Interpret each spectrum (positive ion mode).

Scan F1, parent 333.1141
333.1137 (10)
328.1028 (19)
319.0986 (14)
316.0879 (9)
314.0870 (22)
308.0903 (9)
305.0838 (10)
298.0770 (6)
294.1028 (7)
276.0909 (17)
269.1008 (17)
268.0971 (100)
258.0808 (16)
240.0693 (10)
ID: Likely metal adduct ion. (p = 0.62). RT 6.6 min.

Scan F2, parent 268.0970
268.0972 (100) C16H14NO3+ (precursor)
213.1085 (4)
212.1060 (26) C14H14NO+
184.1090 (16)
147.1145 (2)
81.0650 (1)
ID: Composition C16H14NO3+; not identified further. A better scan would help confirm this. (p = 0.97). RT 6.1 min.
Structure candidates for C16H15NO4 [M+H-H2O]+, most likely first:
Coumarin 343, O=C(O)c1cc2cc3c4c(c2oc1=O)CCCN4CCC3 30%
none of these 70%

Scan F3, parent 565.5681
327.3384 (16) C20H43N2O+
325.1658 (8)
311.3155 (26)
310.3117 (100) C20H40NO+
309.3261 (15) C20H41N2+
299.3060 (24) C18H39N2O+
295.1498 (8)
283.2834 (24)
282.2794 (100) C18H36NO+
281.2957 (18) C18H37N2+
251.1264 (8)
209.0774 (16)
193.0813 (10)
123.0393 (22)
ID: [M+H]+ of C36H72N2O2; a weak lead is N-[2-(hexadecanoylamino)ethyl]octadecanamide, CCCCCCCCCCCCCCCCCC(=O)NCCNC(=O)CCCCCCCCCCCCCCC or something close to it. A better scan would help confirm this. (p = 0.69). RT 12.0 min.
Structure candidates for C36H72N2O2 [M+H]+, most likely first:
N-[2-(hexadecanoylamino)ethyl]octadecanamide, CCCCCCCCCCCCCCCCCC(=O)NCCNC(=O)CCCCCCCCCCCCCCC 69%
none of these 31%

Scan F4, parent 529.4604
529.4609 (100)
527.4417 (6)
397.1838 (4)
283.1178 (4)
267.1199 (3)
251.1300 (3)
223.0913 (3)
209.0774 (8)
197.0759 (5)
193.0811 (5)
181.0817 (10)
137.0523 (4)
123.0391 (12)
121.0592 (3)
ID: Tentative composition C33H62NaO3+. Another ion of the same compound would help confirm this. RT 12.0 min.

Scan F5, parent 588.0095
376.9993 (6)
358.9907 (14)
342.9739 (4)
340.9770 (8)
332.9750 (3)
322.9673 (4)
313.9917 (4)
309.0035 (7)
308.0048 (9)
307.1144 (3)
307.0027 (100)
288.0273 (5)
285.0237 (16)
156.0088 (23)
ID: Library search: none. Formula candidates: C20H14NO20+ (score 0.10, explains 96%). RT 3.7 min.

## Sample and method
Organism: Homo sapiens
Instrument: maXis
Preparation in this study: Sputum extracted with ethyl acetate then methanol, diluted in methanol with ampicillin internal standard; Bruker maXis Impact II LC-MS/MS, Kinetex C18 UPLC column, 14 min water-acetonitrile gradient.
Sample: extract: ethyl acetate and methanol; method: Bruker maXis Impact II, C18 reversed-phase LC-MS/MS; clinical group: cystic fibrosis; material: sputum
Dataset: Longitudinal CF Sputum Samples
